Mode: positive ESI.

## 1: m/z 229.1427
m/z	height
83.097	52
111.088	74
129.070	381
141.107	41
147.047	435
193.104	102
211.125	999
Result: Best ion formula, uncertain: C12H21O4+. A better scan would help confirm this. Much of the strong signal is not assigned to this ion. It comes off at 417 s.

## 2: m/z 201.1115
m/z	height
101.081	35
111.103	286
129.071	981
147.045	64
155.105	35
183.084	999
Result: Best ion formula, uncertain: C10H17O4+. A better scan would help confirm this. It comes off at 418 s.

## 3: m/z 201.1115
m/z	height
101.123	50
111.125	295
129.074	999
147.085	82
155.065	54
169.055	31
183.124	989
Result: Best ion formula, uncertain: C10H17O4+. A better scan would help confirm this. Much of the strong signal is not assigned to this ion. It comes off at 462 s.

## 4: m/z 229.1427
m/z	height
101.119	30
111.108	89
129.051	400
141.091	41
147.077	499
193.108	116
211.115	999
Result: Best ion formula, uncertain: C12H21O4+. A better scan would help confirm this. Much of the strong signal is not assigned to this ion. It comes off at 463 s.

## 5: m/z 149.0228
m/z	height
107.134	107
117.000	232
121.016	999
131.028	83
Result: Best ion formula, uncertain: C8H5O3+. A better scan would help confirm this. Much of the strong signal is not assigned to this ion. It comes off at 463 s.

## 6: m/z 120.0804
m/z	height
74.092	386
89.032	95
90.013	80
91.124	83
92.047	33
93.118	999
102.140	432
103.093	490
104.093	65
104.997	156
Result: Best ion formula, uncertain: C8H10N+. A better scan would help confirm this. Much of the strong signal is not assigned to this ion. It comes off at 465 s.

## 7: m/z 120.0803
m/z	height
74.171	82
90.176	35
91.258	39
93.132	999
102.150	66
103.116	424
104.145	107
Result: Best ion formula, uncertain: C8H10N+. Much of the strong signal is not assigned to this ion. It comes off at 484 s.

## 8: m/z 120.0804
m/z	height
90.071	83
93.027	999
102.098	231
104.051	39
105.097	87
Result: Best ion formula, uncertain: C8H10N+. A better scan would help confirm this. Much of the strong signal is not assigned to this ion. It comes off at 502 s.

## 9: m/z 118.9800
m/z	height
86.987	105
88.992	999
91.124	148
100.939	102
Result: Likely inorganic or metal-containing ion. A better scan would help confirm this. It comes off at 518 s.

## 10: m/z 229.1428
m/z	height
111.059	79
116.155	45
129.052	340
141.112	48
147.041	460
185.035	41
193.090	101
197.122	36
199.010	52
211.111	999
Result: Best ion formula, uncertain: C12H21O4+. A better scan would help confirm this. Much of the strong signal is not assigned to this ion. It comes off at 519 s.

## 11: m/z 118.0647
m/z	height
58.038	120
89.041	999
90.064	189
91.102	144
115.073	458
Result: Best ion formula, uncertain: C8H8N+. A better scan would help confirm this. Much of the strong signal is not assigned to this ion. It comes off at 526 s.

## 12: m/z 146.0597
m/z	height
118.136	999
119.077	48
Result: Best ion formula, uncertain: C9H8NO+. A better scan would help confirm this. Much of the strong signal is not assigned to this ion. It comes off at 540 s.

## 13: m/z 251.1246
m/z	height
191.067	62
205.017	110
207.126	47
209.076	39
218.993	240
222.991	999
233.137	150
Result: Best ion formula, uncertain: C12H20NaO4+. Another ion of the same compound would help confirm this. Much of the strong signal is not assigned to this ion. It comes off at 542 s.

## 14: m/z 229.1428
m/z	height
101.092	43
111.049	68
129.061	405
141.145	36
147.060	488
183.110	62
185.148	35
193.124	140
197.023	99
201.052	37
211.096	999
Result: Ion formula C12H21O4+; adduct and structure open. A better scan would help confirm this. Much of the strong signal is not assigned to this ion. It comes off at 544 s.

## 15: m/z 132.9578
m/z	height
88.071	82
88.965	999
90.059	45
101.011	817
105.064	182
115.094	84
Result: Likely inorganic or metal-containing ion. A better scan would help confirm this. It comes off at 544 s.

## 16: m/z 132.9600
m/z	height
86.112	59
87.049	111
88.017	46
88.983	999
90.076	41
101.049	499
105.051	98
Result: Likely inorganic or metal-containing ion. A better scan would help confirm this. It comes off at 556 s.

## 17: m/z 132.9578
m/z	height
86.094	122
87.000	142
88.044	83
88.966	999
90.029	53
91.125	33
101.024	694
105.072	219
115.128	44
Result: Likely inorganic or metal-containing ion. A better scan would help confirm this. It comes off at 567 s.

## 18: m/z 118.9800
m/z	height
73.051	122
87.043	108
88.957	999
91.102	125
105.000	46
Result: Likely inorganic or metal-containing ion. A better scan would help confirm this. It comes off at 569 s.

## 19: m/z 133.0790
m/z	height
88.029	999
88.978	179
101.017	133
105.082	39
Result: Best ion formula, uncertain: C5H13N2S+. A better scan would help confirm this. Much of the strong signal is not assigned to this ion. It comes off at 576 s.

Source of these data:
Source: Homo sapiens
MS platform: LTQ Orbitrap Velos (Thermo Scientific)
Material: maternal plasma
Study: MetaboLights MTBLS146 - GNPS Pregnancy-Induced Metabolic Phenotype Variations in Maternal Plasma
